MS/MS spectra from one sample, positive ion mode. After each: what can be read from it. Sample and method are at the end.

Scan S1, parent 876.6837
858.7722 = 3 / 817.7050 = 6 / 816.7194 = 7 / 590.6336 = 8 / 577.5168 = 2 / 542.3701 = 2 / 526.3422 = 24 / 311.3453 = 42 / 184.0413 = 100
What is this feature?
Ion formula probably C52H95NO7P+. A better scan would help confirm this. Some main peaks are unassigned, so the spectrum may be mixed. Elutes at 1433 s.

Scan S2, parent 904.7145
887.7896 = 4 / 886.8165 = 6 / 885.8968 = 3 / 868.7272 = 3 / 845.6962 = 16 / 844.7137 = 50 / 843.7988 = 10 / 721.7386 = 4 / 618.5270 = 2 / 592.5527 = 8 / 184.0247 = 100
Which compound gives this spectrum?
Ion formula probably C54H99NO7P+. A better scan would help confirm this. Elutes at 1442 s.

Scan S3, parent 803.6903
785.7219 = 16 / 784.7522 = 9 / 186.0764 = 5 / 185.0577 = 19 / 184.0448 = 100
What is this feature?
Ion formula probably C46H94N2O6P+. What was isolated is the M+2 isotope of that ion. Elutes at 1436 s.

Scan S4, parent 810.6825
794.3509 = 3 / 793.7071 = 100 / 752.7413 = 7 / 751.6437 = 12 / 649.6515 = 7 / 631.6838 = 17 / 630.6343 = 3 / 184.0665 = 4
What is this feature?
Ion formula probably C48H92NO8+. Some main peaks are unassigned, so the spectrum may be mixed. Elutes at 1413 s.

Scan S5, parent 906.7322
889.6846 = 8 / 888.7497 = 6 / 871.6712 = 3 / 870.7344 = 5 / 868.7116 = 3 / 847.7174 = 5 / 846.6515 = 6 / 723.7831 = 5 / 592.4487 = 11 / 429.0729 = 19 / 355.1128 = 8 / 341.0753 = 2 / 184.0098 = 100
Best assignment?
Ion formula probably C54H101NO7P+. A better scan would help confirm this. Elutes at 1475 s.

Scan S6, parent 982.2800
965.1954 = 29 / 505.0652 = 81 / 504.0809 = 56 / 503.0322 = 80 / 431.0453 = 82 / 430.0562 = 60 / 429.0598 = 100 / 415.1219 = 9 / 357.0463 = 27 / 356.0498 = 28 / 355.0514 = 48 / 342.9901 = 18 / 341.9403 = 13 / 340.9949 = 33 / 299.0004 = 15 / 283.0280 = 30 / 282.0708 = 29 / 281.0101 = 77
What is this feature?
Ion formula probably C43H52NO25+. A better scan would help confirm this. Estimated probability 0.75. Elutes at 1481 s.
Peak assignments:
  355.0514 C11H15O13+
  357.0463 C14H13O11+
  415.1219 C18H23O11+
  429.0598 C24H13O8+
  430.0562 C23H12NO8+
  431.0453 C16H15O14+

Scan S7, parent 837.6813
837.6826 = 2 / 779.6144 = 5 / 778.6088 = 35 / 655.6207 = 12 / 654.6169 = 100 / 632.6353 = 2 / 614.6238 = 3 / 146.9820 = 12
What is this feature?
Probably SM 42:1;O2, C47H95N2O6P, as [M+Na]+. Estimated probability 0.82. Elutes at 1456 s.
Peak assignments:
  146.9820 C2H5NaO4P+
  778.6088 C44H86NNaO6P+ (loss of C3H9N)
  837.6826 C47H95N2NaO6P+ precursor

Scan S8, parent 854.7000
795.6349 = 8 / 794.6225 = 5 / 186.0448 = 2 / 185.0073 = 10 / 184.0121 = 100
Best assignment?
Ion formula probably C50H97NO7P+. A better scan would help confirm this. Elutes at 1442 s.

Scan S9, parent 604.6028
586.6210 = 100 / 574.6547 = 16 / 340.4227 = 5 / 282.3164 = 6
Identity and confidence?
Ion formula probably C40H78NO2+. A better scan would help confirm this. Some main peaks are unassigned, so the spectrum may be mixed. Elutes at 1473 s.

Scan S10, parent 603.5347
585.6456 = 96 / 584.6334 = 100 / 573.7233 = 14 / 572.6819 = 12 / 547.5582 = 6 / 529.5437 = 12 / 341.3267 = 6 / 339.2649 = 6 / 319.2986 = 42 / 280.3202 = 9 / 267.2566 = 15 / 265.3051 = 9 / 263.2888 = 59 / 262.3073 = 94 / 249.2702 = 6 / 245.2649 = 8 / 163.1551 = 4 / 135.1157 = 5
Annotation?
Ion formula probably C39H71O4+. Elutes at 1427 s.

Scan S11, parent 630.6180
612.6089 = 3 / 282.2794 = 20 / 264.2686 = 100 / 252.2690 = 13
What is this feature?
Tentatively the lipid Cer 42:2;O2 (C42H81NO3, [M+H-H2O]+). Estimated probability 0.67. Elutes at 1469 s.
Peak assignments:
  252.2690 C17H34N+
  264.2686 C18H34N+
  282.2794 C18H36NO+

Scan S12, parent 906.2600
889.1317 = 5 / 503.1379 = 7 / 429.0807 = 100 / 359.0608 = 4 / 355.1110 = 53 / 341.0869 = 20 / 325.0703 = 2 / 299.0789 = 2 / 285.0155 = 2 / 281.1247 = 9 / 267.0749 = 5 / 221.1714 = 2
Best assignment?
Likely siloxane background ion. A better scan would help confirm this. Estimated probability 0.93. Elutes at 1450 s.

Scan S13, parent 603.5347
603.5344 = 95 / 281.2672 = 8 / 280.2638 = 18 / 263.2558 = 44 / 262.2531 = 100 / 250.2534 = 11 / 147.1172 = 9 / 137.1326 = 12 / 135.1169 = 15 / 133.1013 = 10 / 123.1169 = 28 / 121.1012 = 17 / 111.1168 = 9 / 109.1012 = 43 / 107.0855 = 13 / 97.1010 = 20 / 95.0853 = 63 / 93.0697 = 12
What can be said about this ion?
Ion formula probably C39H71O4+. A better scan would help confirm this. Estimated probability 0.72. Elutes at 1426 s.
Peak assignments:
  93.0697 C7H9+
  95.0853 C7H11+
  97.1010 C7H13+
  107.0855 C8H11+
  109.1012 C8H13+
  111.1168 C8H15+
  121.1012 C9H13+
  123.1169 C9H15+
  133.1013 C10H13+
  135.1169 C10H15+
  137.1326 C10H17+
  147.1172 C11H15+
  603.5344 C39H71O4+ precursor

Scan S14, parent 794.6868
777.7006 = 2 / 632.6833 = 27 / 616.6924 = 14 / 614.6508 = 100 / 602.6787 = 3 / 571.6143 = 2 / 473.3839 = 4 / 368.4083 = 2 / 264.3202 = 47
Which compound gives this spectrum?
Ion formula C48H92NO7+; adduct and structure open. A better scan would help confirm this. Some main peaks are unassigned, so the spectrum may be mixed. Elutes at 1477 s.

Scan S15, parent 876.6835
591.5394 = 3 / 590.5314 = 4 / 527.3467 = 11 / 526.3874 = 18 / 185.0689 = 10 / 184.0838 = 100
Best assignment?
Ion formula probably C52H95NO7P+. A better scan would help confirm this. Some main peaks are unassigned, so the spectrum may be mixed. Elutes at 1429 s.

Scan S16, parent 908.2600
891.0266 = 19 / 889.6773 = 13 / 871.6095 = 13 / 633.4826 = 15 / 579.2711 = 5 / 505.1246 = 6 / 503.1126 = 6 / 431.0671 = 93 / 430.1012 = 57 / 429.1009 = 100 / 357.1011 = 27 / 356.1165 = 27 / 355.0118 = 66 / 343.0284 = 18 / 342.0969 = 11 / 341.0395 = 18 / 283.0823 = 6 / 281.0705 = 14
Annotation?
Likely siloxane background ion. A better scan would help confirm this. Estimated probability 0.93. Elutes at 1460 s.

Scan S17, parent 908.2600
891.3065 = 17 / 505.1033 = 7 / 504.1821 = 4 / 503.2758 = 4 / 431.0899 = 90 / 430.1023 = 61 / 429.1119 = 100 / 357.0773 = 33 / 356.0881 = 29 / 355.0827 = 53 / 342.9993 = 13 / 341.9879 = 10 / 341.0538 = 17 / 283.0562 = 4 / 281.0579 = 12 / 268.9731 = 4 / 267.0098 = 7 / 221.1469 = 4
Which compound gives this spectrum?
Likely siloxane background ion. A better scan would help confirm this. Estimated probability 0.93. Elutes at 1451 s.

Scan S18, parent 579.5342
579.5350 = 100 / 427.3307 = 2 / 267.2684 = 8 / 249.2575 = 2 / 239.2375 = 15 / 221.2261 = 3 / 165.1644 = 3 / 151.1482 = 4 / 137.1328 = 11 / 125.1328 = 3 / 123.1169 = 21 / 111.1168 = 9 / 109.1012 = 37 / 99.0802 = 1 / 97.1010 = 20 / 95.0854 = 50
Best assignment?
Ion formula probably C37H71O4+. Elutes at 1465 s.
Peak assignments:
  95.0854 C7H11+
  97.1010 C7H13+
  109.1012 C8H13+
  111.1168 C8H15+
  123.1169 C9H15+
  125.1328 C9H17+
  137.1328 C10H17+
  151.1482 C11H19+
  165.1644 C12H21+
  221.2261 C16H29+
  239.2375 C16H31O+
  249.2575 C18H33+
  267.2684 C18H35O+
  579.5350 C37H71O4+ precursor

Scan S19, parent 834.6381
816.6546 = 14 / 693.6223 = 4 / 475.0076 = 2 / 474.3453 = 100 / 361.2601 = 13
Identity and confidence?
Ion formula C49H89NO7P+; adduct and structure open. Class: Glycerophospholipids. A better scan would help confirm this. Estimated probability 0.91. Elutes at 1444 s.

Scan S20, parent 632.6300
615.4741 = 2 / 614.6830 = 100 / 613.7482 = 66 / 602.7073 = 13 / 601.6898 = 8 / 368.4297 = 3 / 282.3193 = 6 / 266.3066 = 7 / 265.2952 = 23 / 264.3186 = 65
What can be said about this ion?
Likely inorganic or metal-containing ion. A better scan would help confirm this. Estimated probability 0.78. Elutes at 1470 s.

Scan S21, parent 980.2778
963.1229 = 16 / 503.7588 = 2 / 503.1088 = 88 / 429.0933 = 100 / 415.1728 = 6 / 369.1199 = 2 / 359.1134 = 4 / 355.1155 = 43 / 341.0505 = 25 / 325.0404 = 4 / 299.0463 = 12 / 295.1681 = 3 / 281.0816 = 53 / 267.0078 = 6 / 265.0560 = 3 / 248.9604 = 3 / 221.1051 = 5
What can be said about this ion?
Likely siloxane background ion. A better scan would help confirm this. Estimated probability 0.93. Elutes at 1480 s.

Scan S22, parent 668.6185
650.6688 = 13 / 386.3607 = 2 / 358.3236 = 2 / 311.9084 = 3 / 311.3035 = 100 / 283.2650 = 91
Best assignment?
Ion formula probably C41H82NO5+. Elutes at 1434 s.

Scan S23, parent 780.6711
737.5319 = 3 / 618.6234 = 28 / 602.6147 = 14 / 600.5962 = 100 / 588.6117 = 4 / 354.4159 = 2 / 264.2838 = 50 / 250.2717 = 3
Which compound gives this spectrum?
Ion formula C47H90NO7+; adduct and structure open. Another ion of the same compound would help confirm this. Elutes at 1443 s.

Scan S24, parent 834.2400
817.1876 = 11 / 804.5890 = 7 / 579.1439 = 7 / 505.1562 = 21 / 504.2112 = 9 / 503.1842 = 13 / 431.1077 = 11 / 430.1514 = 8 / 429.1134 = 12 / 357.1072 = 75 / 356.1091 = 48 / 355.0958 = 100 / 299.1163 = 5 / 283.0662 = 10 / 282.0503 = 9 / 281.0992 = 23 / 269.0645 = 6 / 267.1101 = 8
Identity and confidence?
Likely siloxane background ion. A better scan would help confirm this. Estimated probability 0.93. Elutes at 1415 s.

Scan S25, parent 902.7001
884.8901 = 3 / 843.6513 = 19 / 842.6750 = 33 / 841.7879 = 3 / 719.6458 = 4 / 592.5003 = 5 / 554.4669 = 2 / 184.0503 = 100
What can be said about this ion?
Probably PC O-46:7, C54H96NO7P, as [M+H]+. A better scan would help confirm this. Estimated probability 0.71. Elutes at 1421 s.
Peak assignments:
  719.6458 C46H88O3P+
  843.6513 C51H90NO6P+•

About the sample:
Organism or sample type: Homo sapiens
Instrument: LTQ Velos ETD
Sample: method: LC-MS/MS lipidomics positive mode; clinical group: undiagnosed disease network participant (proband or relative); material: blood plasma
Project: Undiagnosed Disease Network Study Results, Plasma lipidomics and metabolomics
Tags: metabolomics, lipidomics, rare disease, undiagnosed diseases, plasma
